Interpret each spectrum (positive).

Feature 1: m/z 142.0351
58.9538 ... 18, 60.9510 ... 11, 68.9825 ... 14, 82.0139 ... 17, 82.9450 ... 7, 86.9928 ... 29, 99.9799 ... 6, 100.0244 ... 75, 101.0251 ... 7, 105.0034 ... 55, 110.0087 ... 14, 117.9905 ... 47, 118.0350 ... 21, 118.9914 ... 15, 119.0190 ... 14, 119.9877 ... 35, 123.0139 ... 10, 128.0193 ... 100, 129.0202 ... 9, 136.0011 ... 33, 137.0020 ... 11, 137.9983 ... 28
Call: Likely magnesium adduct ion: MgC4H8NO3+. (p = 0.70). RT = 0.3 min

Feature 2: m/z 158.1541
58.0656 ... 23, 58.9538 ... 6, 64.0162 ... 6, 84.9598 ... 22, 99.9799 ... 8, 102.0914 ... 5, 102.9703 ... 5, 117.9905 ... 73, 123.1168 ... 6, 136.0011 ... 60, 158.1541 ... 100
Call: Ion formula probably C9H20NO+. Some main peaks are unassigned, so the spectrum may be mixed. RT = 0.3 min

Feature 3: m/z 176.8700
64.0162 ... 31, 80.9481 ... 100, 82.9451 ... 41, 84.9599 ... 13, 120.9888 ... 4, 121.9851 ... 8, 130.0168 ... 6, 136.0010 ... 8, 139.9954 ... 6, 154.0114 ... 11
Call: Reads as inorganic or metal-containing ion. This scan alone may not settle the call. (p = 0.78). RT = 0.3 min

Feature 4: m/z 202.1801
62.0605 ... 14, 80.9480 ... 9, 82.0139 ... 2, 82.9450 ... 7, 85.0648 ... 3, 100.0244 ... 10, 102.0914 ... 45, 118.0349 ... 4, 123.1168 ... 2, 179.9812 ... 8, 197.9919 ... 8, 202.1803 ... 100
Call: Tentatively 4-Hydroxy-1-(2-hydroxyethyl)-2,2,6,6-tetramethylpiperidine, CC1(C)CC(O)CC(C)(C)N1CCO or a related isomer (C11H23NO2, [M+H]+). This scan alone may not settle the call. (p = 0.57). RT = 0.3 min.
Possible structures for C11H23NO2 [M+H]+ (probability): 4-Hydroxy-1-(2-hydroxyethyl)-2,2,6,6-tetramethylpiperidine, CC1(C)CC(O)CC(C)(C)N1CCO: 0.44; 1-(2-hydroxyethyl)-2,2,5,5-tetramethylpiperidin-4-ol, CC1(C)CN(CCO)C(C)(C)CC1O: 0.06; 1-hydroxy-2,2,6-trimethyl-6-propylpiperidin-4-ol, CCCC1(C)CC(O)CC(C)(C)N1O: 0.06; 1-(methoxymethyl)-2,2,6,6-tetramethylpiperidin-4-ol, COCN1C(C)(C)CC(O)CC1(C)C: 0.04; 1-(2-hydroxyethyl)-2,2,5,6-tetramethylpiperidin-4-ol, CC1C(O)CC(C)(C)N(CCO)C1C: 0.03; something else: 0.37
Annotated peaks: m/z 202.1803 C11H24NO2+ (precursor); m/z 123.1168 C9H15+ (loss of C2H9NO2); m/z 102.0914 C5H12NO+ (loss of C6H12O); m/z 85.0648 C5H9O+ (loss of C6H15NO); m/z 62.0605 C2H8NO+ (loss of C9H16O)

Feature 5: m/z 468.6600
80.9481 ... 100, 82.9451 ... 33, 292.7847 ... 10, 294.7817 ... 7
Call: Reads as inorganic or metal-containing ion. (p = 0.80). RT = 0.3 min

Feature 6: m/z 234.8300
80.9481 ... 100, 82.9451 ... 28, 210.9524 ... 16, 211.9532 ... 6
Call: Reads as inorganic or metal-containing ion. (p = 0.80). RT = 0.3 min

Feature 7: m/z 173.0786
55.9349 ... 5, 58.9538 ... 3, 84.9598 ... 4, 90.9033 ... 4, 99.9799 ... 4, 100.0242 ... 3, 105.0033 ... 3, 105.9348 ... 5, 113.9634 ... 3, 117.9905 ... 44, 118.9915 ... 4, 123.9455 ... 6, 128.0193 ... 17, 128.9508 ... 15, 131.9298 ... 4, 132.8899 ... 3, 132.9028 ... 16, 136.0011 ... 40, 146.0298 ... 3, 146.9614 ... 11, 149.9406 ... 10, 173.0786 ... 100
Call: Ion formula probably C6H14NaO4+. This scan alone may not settle the call. Some main peaks are unassigned, so the spectrum may be mixed. RT = 0.3 min

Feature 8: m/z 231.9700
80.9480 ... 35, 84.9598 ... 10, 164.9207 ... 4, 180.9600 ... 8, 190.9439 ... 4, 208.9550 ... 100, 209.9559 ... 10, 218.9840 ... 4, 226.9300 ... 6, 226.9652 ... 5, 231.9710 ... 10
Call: Reads as inorganic or metal-containing ion. (p = 0.80). RT = 0.3 min

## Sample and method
Source given for the study: environmental samples
MS platform: Q Exactive
Preparation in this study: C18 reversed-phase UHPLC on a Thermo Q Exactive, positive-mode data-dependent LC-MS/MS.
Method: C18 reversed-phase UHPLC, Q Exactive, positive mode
Dataset: EMP 500 Metabolomics
Keywords: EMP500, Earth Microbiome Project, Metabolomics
